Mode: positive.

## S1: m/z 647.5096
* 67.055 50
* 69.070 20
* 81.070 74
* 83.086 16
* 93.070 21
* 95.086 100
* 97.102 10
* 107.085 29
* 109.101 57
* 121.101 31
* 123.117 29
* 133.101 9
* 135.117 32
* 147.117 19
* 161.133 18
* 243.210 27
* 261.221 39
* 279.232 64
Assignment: Small ions: 161.133 C12H17+, 147.117 C11H15+, 123.117 C9H15+, 109.101 C8H13+, 107.085 C8H11+, 97.102 C7H13+, 95.086 C7H11+, 93.070 C7H9+, 83.086 C6H11+, 81.070 C6H9+, 69.070 C5H9+. RT 5.4 min.

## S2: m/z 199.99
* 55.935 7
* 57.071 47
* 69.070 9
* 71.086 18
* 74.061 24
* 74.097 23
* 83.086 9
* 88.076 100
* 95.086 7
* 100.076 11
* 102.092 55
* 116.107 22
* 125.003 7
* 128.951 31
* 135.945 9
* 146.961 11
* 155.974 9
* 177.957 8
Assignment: Likely iron adduct ion: FeC4H13O3Cl+. This scan alone may not settle the call. RT 5.4 min.

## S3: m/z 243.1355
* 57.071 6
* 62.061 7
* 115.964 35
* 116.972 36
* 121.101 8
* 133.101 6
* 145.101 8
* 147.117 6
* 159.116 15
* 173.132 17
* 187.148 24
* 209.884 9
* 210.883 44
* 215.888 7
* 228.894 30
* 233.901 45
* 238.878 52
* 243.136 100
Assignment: Small ions: 173.132 C13H17+, 147.117 C11H15+, 145.101 C11H13+, 62.061 C2H8NO+. RT 5.4 min.

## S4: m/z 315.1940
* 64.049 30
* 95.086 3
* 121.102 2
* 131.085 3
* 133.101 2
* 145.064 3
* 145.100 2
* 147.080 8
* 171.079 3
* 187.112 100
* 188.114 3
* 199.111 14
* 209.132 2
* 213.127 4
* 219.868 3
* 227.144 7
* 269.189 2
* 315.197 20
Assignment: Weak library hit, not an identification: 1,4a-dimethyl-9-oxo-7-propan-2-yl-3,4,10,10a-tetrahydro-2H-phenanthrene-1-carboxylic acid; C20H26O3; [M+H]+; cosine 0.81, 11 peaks. RT 5.4 min.

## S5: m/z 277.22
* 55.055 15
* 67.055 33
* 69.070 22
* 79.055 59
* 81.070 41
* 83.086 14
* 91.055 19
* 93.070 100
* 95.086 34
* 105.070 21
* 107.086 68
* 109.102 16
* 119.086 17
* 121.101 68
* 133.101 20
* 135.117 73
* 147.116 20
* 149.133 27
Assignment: Small ions: 69.070 C5H9+, 67.055 C5H7+. RT 5.5 min.

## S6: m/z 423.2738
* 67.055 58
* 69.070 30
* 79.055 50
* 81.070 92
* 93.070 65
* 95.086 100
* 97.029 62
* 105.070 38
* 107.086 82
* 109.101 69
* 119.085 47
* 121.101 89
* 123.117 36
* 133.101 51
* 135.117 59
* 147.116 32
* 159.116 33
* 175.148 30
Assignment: Small ions: 123.117 C9H15+, 119.085 C9H11+, 109.101 C8H13+, 107.086 C8H11+, 105.070 C8H9+, 97.029 C5H5O2+, 95.086 C7H11+, 93.070 C7H9+, 81.070 C6H9+, 79.055 C6H7+, 69.070 C5H9+, 67.055 C5H7+. RT 5.5 min.

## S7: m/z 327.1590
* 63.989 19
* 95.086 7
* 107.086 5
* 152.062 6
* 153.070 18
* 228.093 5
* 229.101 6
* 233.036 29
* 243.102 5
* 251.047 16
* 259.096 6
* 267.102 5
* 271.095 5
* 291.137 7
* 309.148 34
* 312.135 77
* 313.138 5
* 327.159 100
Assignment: Small ions: 107.086 C8H11+, 95.086 C7H11+. RT 5.5 min.

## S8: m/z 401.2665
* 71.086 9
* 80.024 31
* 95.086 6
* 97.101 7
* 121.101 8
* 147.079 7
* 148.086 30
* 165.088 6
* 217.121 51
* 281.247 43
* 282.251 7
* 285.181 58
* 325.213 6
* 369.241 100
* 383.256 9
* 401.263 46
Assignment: Small ions: 97.101 C7H13+, 95.086 C7H11+, 71.086 C5H11+. RT 5.5 min.

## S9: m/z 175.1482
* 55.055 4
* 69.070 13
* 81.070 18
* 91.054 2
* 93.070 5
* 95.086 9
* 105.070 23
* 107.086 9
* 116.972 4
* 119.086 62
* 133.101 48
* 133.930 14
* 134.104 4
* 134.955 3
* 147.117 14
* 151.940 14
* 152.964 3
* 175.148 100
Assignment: Small ions: 147.117 C11H15+, 119.086 C9H11+, 107.086 C8H11+, 105.070 C8H9+, 95.086 C7H11+, 93.070 C7H9+, 81.070 C6H9+, 69.070 C5H9+, 55.055 C4H7+. RT 5.5 min.

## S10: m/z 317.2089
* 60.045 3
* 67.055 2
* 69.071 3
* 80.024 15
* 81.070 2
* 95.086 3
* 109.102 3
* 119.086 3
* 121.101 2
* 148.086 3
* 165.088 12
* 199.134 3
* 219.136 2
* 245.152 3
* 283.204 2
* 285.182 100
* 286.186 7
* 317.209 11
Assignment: Unknown. RT 5.6 min.

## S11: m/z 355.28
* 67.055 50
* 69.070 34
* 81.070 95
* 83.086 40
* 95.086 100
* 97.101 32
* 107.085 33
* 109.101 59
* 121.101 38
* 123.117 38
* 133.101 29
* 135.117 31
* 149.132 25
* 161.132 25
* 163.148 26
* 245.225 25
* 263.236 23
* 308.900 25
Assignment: Small ions: 149.132 C11H17+, 123.117 C9H15+, 109.101 C8H13+, 107.085 C8H11+, 97.101 C7H13+, 95.086 C7H11+, 83.086 C6H11+, 81.070 C6H9+, 69.070 C5H9+, 67.055 C5H7+. RT 5.6 min.

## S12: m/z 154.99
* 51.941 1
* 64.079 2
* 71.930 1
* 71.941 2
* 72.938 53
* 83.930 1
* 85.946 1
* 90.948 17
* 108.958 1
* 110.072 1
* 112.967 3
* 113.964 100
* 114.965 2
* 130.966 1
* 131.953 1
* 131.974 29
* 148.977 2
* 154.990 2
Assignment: Likely inorganic or metal-containing ion. RT 5.7 min.

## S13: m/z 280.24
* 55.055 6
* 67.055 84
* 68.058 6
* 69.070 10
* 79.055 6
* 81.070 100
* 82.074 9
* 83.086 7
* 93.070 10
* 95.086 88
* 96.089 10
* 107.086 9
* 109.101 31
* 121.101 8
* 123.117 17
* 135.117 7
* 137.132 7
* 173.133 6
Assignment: Small ions: 137.132 C10H17+, 123.117 C9H15+, 109.101 C8H13+, 107.086 C8H11+, 95.086 C7H11+, 93.070 C7H9+, 83.086 C6H11+, 81.070 C6H9+, 79.055 C6H7+, 69.070 C5H9+, 67.055 C5H7+. RT 5.7 min.

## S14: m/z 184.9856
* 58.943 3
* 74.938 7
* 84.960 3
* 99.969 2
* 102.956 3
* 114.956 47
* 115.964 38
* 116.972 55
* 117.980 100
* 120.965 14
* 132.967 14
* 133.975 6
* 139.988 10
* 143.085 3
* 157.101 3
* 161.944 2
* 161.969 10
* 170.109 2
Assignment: Likely inorganic or metal-containing ion. RT 5.7 min.

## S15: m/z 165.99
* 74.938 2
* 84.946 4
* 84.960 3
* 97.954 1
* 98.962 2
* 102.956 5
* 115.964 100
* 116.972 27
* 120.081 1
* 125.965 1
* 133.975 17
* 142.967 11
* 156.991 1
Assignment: Likely inorganic or metal-containing ion. RT 5.7 min.

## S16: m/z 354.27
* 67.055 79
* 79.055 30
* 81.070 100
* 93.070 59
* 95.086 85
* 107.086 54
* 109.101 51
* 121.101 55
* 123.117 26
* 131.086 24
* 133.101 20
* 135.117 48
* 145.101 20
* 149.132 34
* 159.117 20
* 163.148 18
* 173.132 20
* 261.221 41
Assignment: Small ions: 149.132 C11H17+, 145.101 C11H13+, 131.086 C10H11+, 123.117 C9H15+, 109.101 C8H13+, 107.086 C8H11+, 95.086 C7H11+, 93.070 C7H9+, 81.070 C6H9+, 79.055 C6H7+, 67.055 C5H7+. RT 5.7 min.

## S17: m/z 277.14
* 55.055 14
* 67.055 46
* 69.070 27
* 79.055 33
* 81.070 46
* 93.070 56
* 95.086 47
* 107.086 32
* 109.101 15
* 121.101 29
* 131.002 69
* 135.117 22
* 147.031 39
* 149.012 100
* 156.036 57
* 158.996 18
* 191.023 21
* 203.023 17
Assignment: Small ions: 109.101 C8H13+, 107.086 C8H11+, 95.086 C7H11+, 93.070 C7H9+, 81.070 C6H9+, 79.055 C6H7+, 69.070 C5H9+, 67.055 C5H7+. RT 5.7 min.

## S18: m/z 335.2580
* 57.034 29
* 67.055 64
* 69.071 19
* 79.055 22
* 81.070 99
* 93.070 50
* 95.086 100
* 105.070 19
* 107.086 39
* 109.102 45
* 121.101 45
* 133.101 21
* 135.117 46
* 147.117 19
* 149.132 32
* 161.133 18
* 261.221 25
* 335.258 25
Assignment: Small ions: 161.133 C12H17+, 149.132 C11H17+, 147.117 C11H15+, 109.102 C8H13+, 107.086 C8H11+, 105.070 C8H9+, 95.086 C7H11+, 93.070 C7H9+, 81.070 C6H9+, 79.055 C6H7+, 69.071 C5H9+. RT 5.7 min.

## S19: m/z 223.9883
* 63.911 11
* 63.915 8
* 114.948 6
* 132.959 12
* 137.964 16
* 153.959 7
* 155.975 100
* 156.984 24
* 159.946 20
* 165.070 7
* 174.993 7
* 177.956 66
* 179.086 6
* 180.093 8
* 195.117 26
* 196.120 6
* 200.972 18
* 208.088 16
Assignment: Likely inorganic or metal-containing ion. RT 5.8 min.

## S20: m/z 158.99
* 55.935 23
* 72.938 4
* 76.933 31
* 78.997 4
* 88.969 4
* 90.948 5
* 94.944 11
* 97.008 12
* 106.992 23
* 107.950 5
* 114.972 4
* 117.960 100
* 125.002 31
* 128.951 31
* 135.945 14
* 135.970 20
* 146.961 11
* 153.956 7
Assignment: Likely inorganic or metal-containing ion. RT 5.8 min.

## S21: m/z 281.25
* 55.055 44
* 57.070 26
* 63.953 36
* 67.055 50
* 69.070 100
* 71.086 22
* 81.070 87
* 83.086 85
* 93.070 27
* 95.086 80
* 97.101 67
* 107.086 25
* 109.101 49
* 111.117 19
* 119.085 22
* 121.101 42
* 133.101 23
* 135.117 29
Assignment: Small ions: 81.070 C6H9+, 71.086 C5H11+, 69.070 C5H9+, 67.055 C5H7+, 57.070 C4H9+. RT 5.8 min.

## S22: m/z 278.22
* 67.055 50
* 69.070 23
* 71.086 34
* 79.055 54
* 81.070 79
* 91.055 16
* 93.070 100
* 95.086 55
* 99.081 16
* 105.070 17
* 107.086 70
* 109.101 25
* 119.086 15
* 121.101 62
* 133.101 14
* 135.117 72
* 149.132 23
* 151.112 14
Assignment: Best ion formula, uncertain: C18H29O2+. The selected precursor is its M+1 isotope peak. RT 5.8 min.

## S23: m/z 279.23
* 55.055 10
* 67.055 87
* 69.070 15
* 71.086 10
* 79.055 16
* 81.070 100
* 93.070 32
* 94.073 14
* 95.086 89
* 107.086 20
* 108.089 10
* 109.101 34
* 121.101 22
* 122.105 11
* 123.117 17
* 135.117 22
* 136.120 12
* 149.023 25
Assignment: Small ions: 123.117 C9H15+, 79.055 C6H7+, 71.086 C5H11+, 69.070 C5H9+, 67.055 C5H7+. RT 5.8 min.

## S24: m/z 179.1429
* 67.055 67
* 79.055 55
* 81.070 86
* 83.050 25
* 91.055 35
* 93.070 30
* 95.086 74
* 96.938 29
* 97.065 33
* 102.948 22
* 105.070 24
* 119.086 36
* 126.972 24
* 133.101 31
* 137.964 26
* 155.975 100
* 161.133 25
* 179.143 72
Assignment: Small ions: 161.133 C12H17+, 119.086 C9H11+, 105.070 C8H9+, 97.065 C6H9O+, 95.086 C7H11+, 93.070 C7H9+, 91.055 C7H7+, 83.050 C5H7O+, 81.070 C6H9+, 79.055 C6H7+, 67.055 C5H7+. RT 5.8 min.

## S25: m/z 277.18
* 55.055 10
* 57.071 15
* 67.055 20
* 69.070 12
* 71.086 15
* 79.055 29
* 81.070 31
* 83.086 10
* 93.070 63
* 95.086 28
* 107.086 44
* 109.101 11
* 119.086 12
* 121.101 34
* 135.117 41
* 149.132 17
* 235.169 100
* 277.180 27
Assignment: Small ions: 149.132 C11H17+, 119.086 C9H11+, 109.101 C8H13+, 107.086 C8H11+, 95.086 C7H11+, 93.070 C7H9+, 83.086 C6H11+, 81.070 C6H9+, 79.055 C6H7+, 71.086 C5H11+, 69.070 C5H9+, 67.055 C5H7+. RT 5.9 min.

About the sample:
Source: Euphorbiaceae
Acquired on: Q-Exactive Plus
Preparation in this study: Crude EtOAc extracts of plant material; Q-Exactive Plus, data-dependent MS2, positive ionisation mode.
Setting: New Caledonia
Method: Q-Exactive Plus, ddMS2, positive mode
Material: plant crude extract
Extract: ethyl acetate
Title: New Caledonian Euphorbiaceae part1
